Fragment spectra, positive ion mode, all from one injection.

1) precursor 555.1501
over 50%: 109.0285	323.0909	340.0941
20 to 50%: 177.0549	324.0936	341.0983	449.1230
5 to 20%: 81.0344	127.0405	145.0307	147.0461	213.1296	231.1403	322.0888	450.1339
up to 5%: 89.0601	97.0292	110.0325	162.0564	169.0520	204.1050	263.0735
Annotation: Tentative composition C28H27O12+. It comes off at 195 s.
Fragment ions: m/z 449.1230 C25H21O8+ (C3H6O4 lost); m/z 340.0941 C19H16O6+•; m/z 323.0909 C19H15O5+; m/z 322.0888 C12H18O10+•; m/z 177.0549 C10H9O3+; m/z 109.0285 C6H5O2+; m/z 97.0292 C5H5O2+; m/z 89.0601 C4H9O2+; m/z 81.0344 C5H5O+

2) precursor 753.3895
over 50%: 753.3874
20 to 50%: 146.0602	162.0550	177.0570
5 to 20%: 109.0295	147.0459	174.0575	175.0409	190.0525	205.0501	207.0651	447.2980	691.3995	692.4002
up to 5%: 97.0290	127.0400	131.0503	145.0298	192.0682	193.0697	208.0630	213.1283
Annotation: Small ions: 97.0290 C5H5O2+. It comes off at 199 s.

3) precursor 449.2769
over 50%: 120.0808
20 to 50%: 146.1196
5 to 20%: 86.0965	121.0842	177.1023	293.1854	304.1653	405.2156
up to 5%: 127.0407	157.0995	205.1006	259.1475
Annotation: Tentative composition C23H37N4O5+. It comes off at 191 s.
Fragment ions: m/z 405.2156 C20H29N4O5+ (C3H8 lost); m/z 304.1653 C16H22N3O3+ (C7H15NO2 lost); m/z 293.1854 C16H25N2O3+ (C7H12N2O2 lost); m/z 177.1023 C10H13N2O+; m/z 120.0808 C8H10N+; m/z 86.0965 C5H12N+

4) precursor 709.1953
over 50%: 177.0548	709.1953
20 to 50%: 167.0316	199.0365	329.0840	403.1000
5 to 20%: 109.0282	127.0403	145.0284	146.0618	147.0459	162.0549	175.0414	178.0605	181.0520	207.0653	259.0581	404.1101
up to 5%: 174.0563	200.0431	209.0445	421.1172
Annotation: [M+Na]+ of C30H38O18; a weak lead is COc1cc(C=CC(=O)OC2C(O)C(CO)OC2(COC(C)=O)OC2OC(COC(C)=O)C(O)C(OC(C)=O)C2OC(C)=O)ccc1O or something close to it. Class: Carboxylic acids and derivatives. It comes off at 194 s.
Fragment ions: m/z 709.1953 C30H38NaO18+ (precursor); m/z 421.1172 C13H25O15+; m/z 403.1000 C18H20NaO9+; m/z 329.0840 C12H18NaO9+; m/z 259.0581 C12H12NaO5+; m/z 209.0445 C10H9O5+; m/z 207.0653 C11H11O4+; m/z 199.0365 C10H8NaO3+; m/z 177.0548 C10H9O3+; m/z 167.0316 C6H8NaO4+; m/z 145.0284 C9H5O2+; m/z 109.0282 C6H5O2+

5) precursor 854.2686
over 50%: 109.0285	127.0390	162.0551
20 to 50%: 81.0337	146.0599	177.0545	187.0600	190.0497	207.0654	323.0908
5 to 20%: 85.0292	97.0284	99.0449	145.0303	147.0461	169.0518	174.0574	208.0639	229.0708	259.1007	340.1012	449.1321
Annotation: Small ions: 99.0449 C5H7O2+, 85.0292 C4H5O2+, 81.0337 C5H5O+. It comes off at 194 s.

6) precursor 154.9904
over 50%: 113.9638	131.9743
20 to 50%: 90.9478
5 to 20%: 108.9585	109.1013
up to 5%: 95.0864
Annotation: Probably not a sample metabolite as such: iron adduct ion, FeC4H7N2O+. It comes off at 200 s.

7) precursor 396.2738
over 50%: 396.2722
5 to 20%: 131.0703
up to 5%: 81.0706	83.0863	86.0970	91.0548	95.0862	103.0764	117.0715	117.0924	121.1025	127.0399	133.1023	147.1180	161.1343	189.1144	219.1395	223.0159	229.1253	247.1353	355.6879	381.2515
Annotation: Tentative composition C22H38NO5+. A better scan would help confirm this. It comes off at 196 s.
Fragment ions: m/z 396.2722 C22H38NO5+ (precursor); m/z 131.0703 C6H11O3+; m/z 127.0399 C6H7O3+; m/z 95.0862 C7H11+; m/z 86.0970 C5H12N+; m/z 81.0706 C6H9+

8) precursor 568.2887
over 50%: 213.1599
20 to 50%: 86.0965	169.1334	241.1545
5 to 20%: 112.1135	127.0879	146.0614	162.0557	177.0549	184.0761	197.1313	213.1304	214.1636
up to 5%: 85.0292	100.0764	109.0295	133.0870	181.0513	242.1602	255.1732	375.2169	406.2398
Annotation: Tentative composition C27H42N3O10+. It comes off at 193 s.
Fragment ions: m/z 406.2398 C26H32NO3+ (CH10N2O7 lost); m/z 241.1545 C12H21N2O3+; m/z 213.1599 C11H21N2O2+; m/z 184.0761 C12H10NO+; m/z 177.0549 C10H9O3+; m/z 169.1334 C9H17N2O+; m/z 162.0557 C9H8NO2+; m/z 86.0965 C5H12N+; m/z 85.0292 C4H5O2+

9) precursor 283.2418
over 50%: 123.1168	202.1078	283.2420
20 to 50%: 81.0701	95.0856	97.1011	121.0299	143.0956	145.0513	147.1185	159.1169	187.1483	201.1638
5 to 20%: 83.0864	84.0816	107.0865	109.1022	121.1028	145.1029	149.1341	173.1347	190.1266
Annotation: Small ions: 159.1169 C12H15+, 123.1168 C9H15+, 107.0865 C8H11+, 97.1011 C7H13+, 95.0856 C7H11+, 83.0864 C6H11+, 81.0701 C6H9+. It comes off at 197 s.

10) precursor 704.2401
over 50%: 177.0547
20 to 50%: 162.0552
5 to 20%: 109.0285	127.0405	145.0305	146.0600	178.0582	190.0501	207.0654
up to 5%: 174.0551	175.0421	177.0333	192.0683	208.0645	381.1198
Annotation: Tentative composition C30H42NO18+. Class: Carboxylic acids and derivatives. It comes off at 194 s.
Fragment ions: m/z 381.1198 C18H21O9+; m/z 207.0654 C11H11O4+; m/z 190.0501 C10H8NO3+; m/z 177.0547 C10H9O3+; m/z 174.0551 C10H8NO2+; m/z 162.0552 C9H8NO2+; m/z 109.0285 C6H5O2+

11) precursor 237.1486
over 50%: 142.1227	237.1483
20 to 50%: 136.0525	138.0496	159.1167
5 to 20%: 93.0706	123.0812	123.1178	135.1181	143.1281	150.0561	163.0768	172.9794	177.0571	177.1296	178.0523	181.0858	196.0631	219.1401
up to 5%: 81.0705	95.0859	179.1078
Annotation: Likely formula C14H20O3 ([M+H]+, ion C14H21O3+). It comes off at 200 s.

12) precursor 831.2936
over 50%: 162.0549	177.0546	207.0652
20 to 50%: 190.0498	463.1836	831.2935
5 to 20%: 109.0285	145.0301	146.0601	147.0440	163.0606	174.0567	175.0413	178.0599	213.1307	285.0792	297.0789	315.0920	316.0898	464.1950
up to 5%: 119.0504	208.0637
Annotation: Tentative composition C41H48N2NaO15+. Another ion of the same compound would help confirm this. It comes off at 202 s.
Fragment ions: m/z 831.2935 C41H48N2NaO15+ (precursor); m/z 297.0789 C8H18NaO10+; m/z 285.0792 C19H11NO2+•; m/z 207.0652 C11H11O4+; m/z 190.0498 C10H8NO3+; m/z 177.0546 C10H9O3+; m/z 162.0549 C9H8NO2+; m/z 147.0440 C9H7O2+; m/z 146.0601 C9H8NO+; m/z 109.0285 C6H5O2+

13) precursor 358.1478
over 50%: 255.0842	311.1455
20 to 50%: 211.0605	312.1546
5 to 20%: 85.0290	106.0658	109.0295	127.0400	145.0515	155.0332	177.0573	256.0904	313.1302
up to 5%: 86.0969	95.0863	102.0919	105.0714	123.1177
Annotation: Ranked ion formulas (unconfirmed): C14H25NNaO8+ (87% of fragment height). Small ions: 106.0658 C7H8N+, 85.0290 C4H5O2+. It comes off at 194 s.

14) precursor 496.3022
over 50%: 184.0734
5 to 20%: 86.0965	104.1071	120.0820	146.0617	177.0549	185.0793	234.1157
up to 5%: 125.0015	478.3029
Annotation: A weak lead: PC 15:0, C23H46NO8P, [M+H]+. It comes off at 192 s.
Fragment ions: m/z 184.0734 C5H15NO4P+; m/z 177.0549 C10H9O3+; m/z 104.1071 C5H14NO+; m/z 86.0965 C5H12N+

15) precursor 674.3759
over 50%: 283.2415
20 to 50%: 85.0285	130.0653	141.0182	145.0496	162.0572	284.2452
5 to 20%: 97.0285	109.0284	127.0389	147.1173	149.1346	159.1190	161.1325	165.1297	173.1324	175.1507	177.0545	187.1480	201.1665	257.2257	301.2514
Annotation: Tentative composition C33H56NO13+. Class: Steroids and steroid derivatives. It comes off at 197 s.
Fragment ions: m/z 301.2514 C21H33O+; m/z 283.2415 C21H31+; m/z 257.2257 C19H29+; m/z 187.1480 C14H19+; m/z 177.0545 C10H9O3+; m/z 173.1324 C13H17+; m/z 161.1325 C12H17+; m/z 147.1173 C11H15+; m/z 145.0496 C6H9O4+; m/z 141.0182 C6H5O4+; m/z 127.0389 C6H7O3+; m/z 109.0284 C6H5O2+; m/z 97.0285 C5H5O2+; m/z 85.0285 C4H5O2+

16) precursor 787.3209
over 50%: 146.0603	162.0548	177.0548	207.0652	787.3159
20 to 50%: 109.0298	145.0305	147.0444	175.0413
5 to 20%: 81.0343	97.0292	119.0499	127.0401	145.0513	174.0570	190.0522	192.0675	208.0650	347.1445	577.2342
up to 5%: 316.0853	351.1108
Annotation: Small ions: 97.0292 C5H5O2+, 81.0343 C5H5O+. It comes off at 200 s.

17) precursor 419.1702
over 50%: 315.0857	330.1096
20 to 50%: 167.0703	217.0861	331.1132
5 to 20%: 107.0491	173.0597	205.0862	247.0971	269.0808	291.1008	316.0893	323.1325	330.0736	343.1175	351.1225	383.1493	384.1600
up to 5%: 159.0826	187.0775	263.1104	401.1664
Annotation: [M+H]+ of C22H26O8; probably syringaresinol, COc1cc(C2OCC3C(c4cc(OC)c(O)c(OC)c4)OCC23)cc(OC)c1O or a near isomer. It comes off at 195 s.
Fragment ions: m/z 383.1493 C22H23O6+ (2 H2O lost); m/z 351.1225 C21H19O5+ (CH8O3 lost); m/z 343.1175 C19H19O6+ (C3H8O2 lost); m/z 330.1096 C18H18O6+•; m/z 315.0857 C17H15O6+ (C5H12O2 lost); m/z 291.1008 C19H15O3+ (C3H12O5 lost); m/z 269.0808 C16H13O4+ (C6H14O4 lost); m/z 247.0971 C14H15O4+ (C8H12O4 lost); m/z 217.0861 C13H13O3+; m/z 205.0862 C12H13O3+; m/z 173.0597 C11H9O2+; m/z 167.0703 C9H11O3+; m/z 107.0491 C7H7O+
Chance of each structure for C22H26O8 [M+H]+: syringaresinol, COc1cc(C2OCC3C(c4cc(OC)c(O)c(OC)c4)OCC23)cc(OC)c1O: 0.42; something else: 0.58

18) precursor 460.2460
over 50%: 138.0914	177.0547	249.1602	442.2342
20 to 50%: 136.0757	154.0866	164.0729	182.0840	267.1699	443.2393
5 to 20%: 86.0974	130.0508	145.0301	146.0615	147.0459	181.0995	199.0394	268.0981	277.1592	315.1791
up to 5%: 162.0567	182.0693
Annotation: Neutral losses: H2O to 442.2342. Small ions: 154.0866 C8H12NO2+, 130.0508 C5H8NO3+, 86.0974 C5H12N+. Possible markers: 86.0974 (leucine or isoleucine immonium). It comes off at 196 s.

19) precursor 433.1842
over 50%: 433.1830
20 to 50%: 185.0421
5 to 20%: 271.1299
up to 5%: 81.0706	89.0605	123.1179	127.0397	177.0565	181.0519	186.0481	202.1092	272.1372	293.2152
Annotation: Tentative composition C21H30NaO8+. It comes off at 196 s.
Fragment ions: m/z 433.1830 C21H30NaO8+ (precursor); m/z 271.1299 C15H20NaO3+ (C6H10O5 lost); m/z 185.0421 C6H10NaO5+; m/z 81.0706 C6H9+

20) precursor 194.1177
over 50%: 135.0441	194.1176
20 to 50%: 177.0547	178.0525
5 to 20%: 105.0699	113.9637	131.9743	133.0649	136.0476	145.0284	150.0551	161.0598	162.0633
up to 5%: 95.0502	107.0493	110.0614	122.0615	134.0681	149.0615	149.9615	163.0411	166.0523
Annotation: Tentative composition C11H16NO2+. It comes off at 193 s.

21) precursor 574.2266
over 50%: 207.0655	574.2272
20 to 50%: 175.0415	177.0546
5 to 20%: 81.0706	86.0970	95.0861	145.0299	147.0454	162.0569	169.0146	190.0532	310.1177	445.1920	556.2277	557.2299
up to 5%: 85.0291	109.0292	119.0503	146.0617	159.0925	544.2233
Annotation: Likely formula C28H33N5O7 ([M+Na]+, ion C28H33N5NaO7+). A better scan would help confirm this. It comes off at 201 s.
Fragment ions: m/z 574.2272 C28H33N5NaO7+ (precursor); m/z 445.1920 C19H28N5NaO6+•; m/z 177.0546 C10H9O3+; m/z 159.0925 C10H11N2+; m/z 109.0292 C6H5O2+; m/z 95.0861 C7H11+; m/z 86.0970 C5H12N+; m/z 85.0291 C4H5O2+; m/z 81.0706 C6H9+
Chance of each structure for C28H33N5O7 [M+Na]+: COC(=O)CNC(=O)C(Cc1ccccc1)NC(=O)C(Cc1c[nH]c2ccccc12)NC(=O)C(CO)NC(C)=O (in silico): 0.11; something else: 0.89

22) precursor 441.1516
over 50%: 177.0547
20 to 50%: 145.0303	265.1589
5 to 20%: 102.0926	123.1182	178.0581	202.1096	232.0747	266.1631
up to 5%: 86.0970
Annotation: Tentative composition C22H26NaO8+. A better scan would help confirm this. It comes off at 197 s.
Fragment ions: m/z 265.1589 C19H21O+ (C3H5NaO7 lost); m/z 177.0547 C10H9O3+

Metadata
Species: Zea mays with Bacillus subtilis
Acquired on: Q-Exactive
Preparation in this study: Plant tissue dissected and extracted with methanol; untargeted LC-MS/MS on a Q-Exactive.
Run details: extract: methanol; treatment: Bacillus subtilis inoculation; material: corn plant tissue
Study: Corn-Bacillus Interaction V
Tags: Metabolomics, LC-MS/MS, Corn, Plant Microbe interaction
